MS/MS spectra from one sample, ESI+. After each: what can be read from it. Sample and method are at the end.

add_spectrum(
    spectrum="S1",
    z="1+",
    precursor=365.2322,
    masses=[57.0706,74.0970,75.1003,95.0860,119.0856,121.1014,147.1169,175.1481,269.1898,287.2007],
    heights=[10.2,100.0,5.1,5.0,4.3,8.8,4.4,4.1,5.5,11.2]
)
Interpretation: Ion C21H33O5+, likely [M+H]+ of C21H32O5; structure open. Much of the strong signal is not assigned to this ion. tR 7.2 min.

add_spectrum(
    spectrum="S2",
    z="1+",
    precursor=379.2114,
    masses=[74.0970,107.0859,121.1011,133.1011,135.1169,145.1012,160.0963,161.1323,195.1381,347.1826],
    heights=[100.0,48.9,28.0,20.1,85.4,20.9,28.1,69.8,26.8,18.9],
    label=["","C8H11+","","","C10H15+","C11H13+","","C12H17+","C12H19O2+",""]
)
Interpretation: Ion C21H31O6+, likely [M+H]+ of C21H30O6; structure open. Estimated probability 0.84. tR 7.2 min.

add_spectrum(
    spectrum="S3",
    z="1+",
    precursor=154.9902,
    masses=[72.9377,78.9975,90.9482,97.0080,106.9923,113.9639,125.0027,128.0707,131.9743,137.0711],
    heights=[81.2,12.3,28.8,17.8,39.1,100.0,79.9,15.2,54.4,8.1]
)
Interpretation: Probably not a sample metabolite as such: iron adduct ion, FeC4H7N2O+. Estimated probability 0.90. tR 7.2 min.

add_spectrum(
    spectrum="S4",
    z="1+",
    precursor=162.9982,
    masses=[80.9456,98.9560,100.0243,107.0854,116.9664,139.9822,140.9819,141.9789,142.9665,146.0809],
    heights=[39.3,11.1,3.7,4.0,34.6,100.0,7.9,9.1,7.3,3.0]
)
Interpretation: Reads as inorganic or metal-containing ion. Estimated probability 0.80. tR 7.2 min.

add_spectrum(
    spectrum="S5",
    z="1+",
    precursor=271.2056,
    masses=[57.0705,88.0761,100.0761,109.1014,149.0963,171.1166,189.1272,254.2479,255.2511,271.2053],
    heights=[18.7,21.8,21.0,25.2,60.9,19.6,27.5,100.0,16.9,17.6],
    label=["C4H9+","","","C8H13+","C10H13O+","C13H15+","C13H17O+ loss of C6H10","","","C19H27O+ precursor"]
)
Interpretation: Best ion formula, uncertain: C19H27O+. Estimated probability 0.79. tR 7.2 min.

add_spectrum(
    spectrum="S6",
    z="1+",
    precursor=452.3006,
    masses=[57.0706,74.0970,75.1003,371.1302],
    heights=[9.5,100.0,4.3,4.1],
    label=["C4H9+","C4H12N+","",""]
)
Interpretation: Best ion formula, uncertain: C25H42NO6+. Another ion of the same compound would help confirm this. Estimated probability 0.79. tR 7.2 min.

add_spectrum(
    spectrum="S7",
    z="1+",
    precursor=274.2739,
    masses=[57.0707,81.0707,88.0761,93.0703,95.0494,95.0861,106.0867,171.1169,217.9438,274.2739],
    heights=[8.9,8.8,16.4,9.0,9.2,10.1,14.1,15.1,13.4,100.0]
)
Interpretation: Best ion formula, uncertain: C16H36NO2+. tR 7.2 min.

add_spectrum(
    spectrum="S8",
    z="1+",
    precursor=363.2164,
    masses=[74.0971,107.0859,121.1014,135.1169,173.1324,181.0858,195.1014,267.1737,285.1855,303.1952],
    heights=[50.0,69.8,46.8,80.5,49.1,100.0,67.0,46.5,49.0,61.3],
    label=["","C8H11+","","C10H15+","C13H17+","C10H13O3+","C11H15O3+","","C19H25O2+ loss of C2H6O3","C19H27O3+ loss of C2H4O2"]
)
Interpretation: Ion C21H31O5+, likely [M+H]+ of C21H30O5; structure open. Estimated probability 0.84. tR 7.2 min.

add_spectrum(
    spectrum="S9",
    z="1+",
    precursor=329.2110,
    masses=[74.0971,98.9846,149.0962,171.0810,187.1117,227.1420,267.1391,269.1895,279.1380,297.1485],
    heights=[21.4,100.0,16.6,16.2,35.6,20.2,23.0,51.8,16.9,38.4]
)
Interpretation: Ion C21H29O3+, likely [M+H]+ of C21H28O3; structure open. tR 7.2 min.

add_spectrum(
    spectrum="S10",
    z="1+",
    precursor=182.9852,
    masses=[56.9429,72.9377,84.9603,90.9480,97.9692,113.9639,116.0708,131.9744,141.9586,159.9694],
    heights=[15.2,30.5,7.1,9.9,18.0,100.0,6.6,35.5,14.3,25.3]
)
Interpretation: Reads as inorganic or metal-containing ion. Estimated probability 0.80. tR 7.2 min.

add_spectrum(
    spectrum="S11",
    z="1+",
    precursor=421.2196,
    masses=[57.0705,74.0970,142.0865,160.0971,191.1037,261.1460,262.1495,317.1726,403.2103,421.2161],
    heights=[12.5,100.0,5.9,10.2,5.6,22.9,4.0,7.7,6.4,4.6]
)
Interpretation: Ion formula C21H34NaO7+; adduct and structure open. Another ion of the same compound would help confirm this. Much of the strong signal is not assigned to this ion. tR 7.3 min.

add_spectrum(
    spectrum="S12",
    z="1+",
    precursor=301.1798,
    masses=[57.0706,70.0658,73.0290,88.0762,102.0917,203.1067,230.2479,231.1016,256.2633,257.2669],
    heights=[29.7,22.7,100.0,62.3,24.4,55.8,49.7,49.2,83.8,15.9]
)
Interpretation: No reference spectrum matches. No confident formula. By mass alone: 102.0917 C5H12NO+, 88.0762 C4H10NO+, 73.0290 C3H5O2+, 70.0658 C4H8N+. Possible markers: 70.0658 (proline immonium). tR 7.3 min.

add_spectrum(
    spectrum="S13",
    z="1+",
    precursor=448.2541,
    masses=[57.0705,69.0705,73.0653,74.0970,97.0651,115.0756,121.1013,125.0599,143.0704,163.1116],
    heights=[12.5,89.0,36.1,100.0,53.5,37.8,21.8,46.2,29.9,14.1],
    label=["C4H9+","C5H9+","C4H9O+","","C6H9O+","C6H11O2+","","C7H9O2+","C7H11O3+","C11H15O+"]
)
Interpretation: Best ion formula, uncertain: C21H38NO9+. Estimated probability 0.78. tR 7.3 min.

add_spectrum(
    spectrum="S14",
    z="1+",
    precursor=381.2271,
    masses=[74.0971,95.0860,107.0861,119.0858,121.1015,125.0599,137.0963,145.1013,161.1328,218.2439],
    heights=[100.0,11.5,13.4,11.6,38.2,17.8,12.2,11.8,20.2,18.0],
    label=["","C7H11+","C8H11+","C9H11+","","C7H9O2+","C9H13O+","C11H13+","C12H17+",""]
)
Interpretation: Ion C21H33O6+, likely [M+H]+ of C21H32O6; structure open. Estimated probability 0.73. tR 7.3 min.

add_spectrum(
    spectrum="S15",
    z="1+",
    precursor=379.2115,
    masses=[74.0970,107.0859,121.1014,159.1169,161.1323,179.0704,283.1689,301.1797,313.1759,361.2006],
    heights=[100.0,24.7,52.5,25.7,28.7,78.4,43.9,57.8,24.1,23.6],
    label=["","C8H11+","","C12H15+","C12H17+","C10H11O3+","","C19H25O3+ loss of C2H6O3","",""]
)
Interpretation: Ion C21H31O6+, likely [M+H]+ of C21H30O6; structure open. Estimated probability 0.98. tR 7.3 min.

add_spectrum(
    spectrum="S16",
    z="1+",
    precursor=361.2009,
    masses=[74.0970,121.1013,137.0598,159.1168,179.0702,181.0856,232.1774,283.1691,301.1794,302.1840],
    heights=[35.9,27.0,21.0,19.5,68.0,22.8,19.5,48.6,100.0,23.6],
    label=["","","C8H9O2+","C12H15+","C10H11O3+","C10H13O3+","","C19H23O2+ loss of C2H6O3","",""]
)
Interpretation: Ion C21H29O5+, likely [M+H]+ of C21H28O5; structure open. Estimated probability 0.96. tR 7.3 min.

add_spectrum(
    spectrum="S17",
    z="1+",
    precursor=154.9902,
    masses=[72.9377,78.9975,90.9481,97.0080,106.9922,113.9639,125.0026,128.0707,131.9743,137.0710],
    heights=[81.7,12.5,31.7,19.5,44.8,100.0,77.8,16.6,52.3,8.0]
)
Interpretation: Probably not a sample metabolite as such: iron adduct ion, FeC4H7N2O+. Estimated probability 0.90. tR 7.3 min.

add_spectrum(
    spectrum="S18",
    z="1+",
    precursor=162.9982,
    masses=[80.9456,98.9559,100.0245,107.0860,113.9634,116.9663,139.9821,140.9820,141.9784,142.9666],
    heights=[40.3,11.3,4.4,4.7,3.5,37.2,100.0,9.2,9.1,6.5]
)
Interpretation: Reads as inorganic or metal-containing ion. Estimated probability 0.80. tR 7.3 min.

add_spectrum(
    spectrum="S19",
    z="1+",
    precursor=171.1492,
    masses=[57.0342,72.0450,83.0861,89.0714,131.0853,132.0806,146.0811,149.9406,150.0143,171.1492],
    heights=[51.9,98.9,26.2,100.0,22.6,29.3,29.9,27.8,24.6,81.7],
    label=["C3H5O+","C3H6NO+ loss of C6H13N","C6H11+ loss of C3H8N2O","C3H9N2O+ loss of C6H10","","","","","","C9H19N2O+ precursor"]
)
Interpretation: Ion C9H19N2O+, likely [M+H]+ of C9H18N2O; structure open. Estimated probability 0.72. tR 7.3 min.

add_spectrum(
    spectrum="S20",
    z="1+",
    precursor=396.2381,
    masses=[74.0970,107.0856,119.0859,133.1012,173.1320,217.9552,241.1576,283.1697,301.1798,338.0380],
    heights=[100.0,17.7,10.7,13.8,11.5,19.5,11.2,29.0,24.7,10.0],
    label=["","C8H11+","C9H11+","","C13H17+","","","C19H23O2+","C19H25O3+ loss of C2H9NO3",""]
)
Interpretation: Best ion formula, uncertain: C21H34NO6+. Estimated probability 0.84. tR 7.3 min.

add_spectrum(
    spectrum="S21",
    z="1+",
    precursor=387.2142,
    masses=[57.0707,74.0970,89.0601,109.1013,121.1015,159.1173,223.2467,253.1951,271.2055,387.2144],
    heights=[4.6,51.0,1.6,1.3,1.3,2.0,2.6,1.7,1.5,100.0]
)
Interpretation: Ion C21H32NaO5+, likely [M+Na]+ of C21H32O5; structure open. tR 7.3 min.

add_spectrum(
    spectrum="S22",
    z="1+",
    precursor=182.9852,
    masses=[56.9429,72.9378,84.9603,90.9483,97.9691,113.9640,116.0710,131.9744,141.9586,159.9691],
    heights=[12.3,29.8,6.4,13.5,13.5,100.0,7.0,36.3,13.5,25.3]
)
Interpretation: Reads as inorganic or metal-containing ion. Estimated probability 0.80. tR 7.3 min.

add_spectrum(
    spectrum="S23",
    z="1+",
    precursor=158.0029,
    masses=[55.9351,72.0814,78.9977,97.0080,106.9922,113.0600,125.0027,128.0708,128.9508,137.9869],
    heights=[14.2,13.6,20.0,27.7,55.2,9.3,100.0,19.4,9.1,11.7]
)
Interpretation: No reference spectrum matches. No confident formula. tR 7.3 min.

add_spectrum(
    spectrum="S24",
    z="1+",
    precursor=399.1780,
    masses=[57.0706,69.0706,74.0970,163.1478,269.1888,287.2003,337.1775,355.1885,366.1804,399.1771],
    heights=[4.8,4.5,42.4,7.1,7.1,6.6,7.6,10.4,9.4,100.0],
    label=["C4H9+","C5H9+","","C12H19+","C17H26NaO+","C19H27O2+","C20H26NaO3+ loss of CH2O3","C20H28NaO4+ loss of CO2","","C21H28NaO6+ precursor"]
)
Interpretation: Ion formula C21H28NaO6+; adduct and structure open. Another ion of the same compound would help confirm this. Estimated probability 0.91. tR 7.3 min.

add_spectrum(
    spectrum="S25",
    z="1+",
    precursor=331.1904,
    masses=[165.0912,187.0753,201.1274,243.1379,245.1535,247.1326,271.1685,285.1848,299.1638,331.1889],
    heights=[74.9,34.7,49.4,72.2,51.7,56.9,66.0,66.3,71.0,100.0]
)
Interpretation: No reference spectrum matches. No confident formula. Mass differences fit CH4O to 299.1638, CH2O2 to 285.1848. tR 7.4 min.

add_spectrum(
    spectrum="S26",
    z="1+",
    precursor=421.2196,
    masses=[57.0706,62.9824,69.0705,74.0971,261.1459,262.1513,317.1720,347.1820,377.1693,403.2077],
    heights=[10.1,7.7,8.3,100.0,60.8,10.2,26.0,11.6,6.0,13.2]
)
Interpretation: Ion formula C21H34NaO7+; adduct and structure open. Another ion of the same compound would help confirm this. tR 7.4 min.

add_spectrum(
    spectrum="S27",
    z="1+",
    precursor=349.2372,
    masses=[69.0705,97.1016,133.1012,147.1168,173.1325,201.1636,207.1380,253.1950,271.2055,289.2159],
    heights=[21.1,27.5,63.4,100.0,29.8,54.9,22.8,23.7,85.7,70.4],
    label=["C5H9+","C7H13+","","C11H15+","C13H17+","C15H21+","C13H19O2+","C19H25+ loss of C2H8O4","C19H27O+ loss of C2H6O3","C19H29O2+ loss of C2H4O2"]
)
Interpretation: Ion C21H33O4+, likely [M+H]+ of C21H32O4; structure open. Estimated probability 0.85. tR 7.4 min.

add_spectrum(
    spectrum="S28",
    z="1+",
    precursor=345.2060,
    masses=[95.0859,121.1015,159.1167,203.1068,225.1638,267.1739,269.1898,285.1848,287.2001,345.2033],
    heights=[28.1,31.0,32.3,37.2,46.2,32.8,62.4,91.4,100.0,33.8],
    label=["C7H11+","","C12H15+","C13H15O2+","C17H21+","","C19H25O+ loss of C2H4O3","C19H25O2+ loss of C2H4O2","","C21H29O4+ precursor"]
)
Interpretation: Ion formula C21H29O4+; adduct and structure open. Estimated probability 0.99. tR 7.4 min.

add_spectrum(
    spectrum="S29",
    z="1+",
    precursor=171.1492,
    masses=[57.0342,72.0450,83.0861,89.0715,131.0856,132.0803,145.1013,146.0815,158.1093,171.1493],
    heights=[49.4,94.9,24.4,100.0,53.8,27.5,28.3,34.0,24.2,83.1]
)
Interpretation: Ion C9H19N2O+, likely [M+H]+ of C9H18N2O; structure open. tR 7.5 min.

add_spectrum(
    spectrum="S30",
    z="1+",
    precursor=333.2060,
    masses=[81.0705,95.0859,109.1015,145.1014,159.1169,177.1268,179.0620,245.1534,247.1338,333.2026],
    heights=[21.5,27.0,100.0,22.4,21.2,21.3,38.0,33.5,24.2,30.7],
    label=["C6H9+","C7H11+","C8H13+","C11H13+","C12H15+","C12H17O+","","C16H21O2+ loss of C4H8O2","C15H19O3+ loss of C5H10O",""]
)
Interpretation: Ion C20H29O4+, likely [M+H]+ of C20H28O4; structure open. Estimated probability 0.85. tR 7.5 min.
Ranked candidates for C20H28O4 [M+H]+: Marrubiin, CC1CC2OC(=O)C3(C)CCCC(C)(C23)C1(O)CCc1ccoc1: 44%; not listed: 56%

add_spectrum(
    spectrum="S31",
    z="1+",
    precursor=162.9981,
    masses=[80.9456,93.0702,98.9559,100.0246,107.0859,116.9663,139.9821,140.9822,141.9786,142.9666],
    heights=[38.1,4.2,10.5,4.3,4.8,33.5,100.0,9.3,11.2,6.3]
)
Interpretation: Reads as inorganic or metal-containing ion. Estimated probability 0.80. tR 7.5 min.

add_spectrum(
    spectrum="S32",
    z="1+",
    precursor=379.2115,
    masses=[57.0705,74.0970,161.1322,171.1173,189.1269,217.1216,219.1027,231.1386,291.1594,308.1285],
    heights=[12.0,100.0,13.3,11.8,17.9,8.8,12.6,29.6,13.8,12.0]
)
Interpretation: Best ion formula, uncertain: C21H31O6+. tR 7.5 min.

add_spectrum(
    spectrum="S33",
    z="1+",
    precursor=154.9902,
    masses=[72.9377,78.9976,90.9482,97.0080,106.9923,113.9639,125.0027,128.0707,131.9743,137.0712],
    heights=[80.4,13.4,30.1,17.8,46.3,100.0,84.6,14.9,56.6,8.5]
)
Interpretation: Probably not a sample metabolite as such: iron adduct ion, FeC4H7N2O+. Estimated probability 0.90. tR 7.5 min.

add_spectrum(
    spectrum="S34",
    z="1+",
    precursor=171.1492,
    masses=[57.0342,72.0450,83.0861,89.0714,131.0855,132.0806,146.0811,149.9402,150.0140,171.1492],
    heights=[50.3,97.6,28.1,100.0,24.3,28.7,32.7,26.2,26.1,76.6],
    label=["C3H5O+","C3H6NO+ loss of C6H13N","C6H11+ loss of C3H8N2O","C3H9N2O+ loss of C6H10","","","","","","C9H19N2O+ precursor"]
)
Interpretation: Ion C9H19N2O+, likely [M+H]+ of C9H18N2O; structure open. Estimated probability 0.72. tR 7.5 min.

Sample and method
Source given for the study: environmental samples
Acquired on: Q Exactive HF
Preparation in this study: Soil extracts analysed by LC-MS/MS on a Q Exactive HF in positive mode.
Setting: forest
Method: positive mode LC-MS/MS, Q Exactive HF
Material: forest soil
Title: Tuebingen Forest Soil Meta-Metabolome
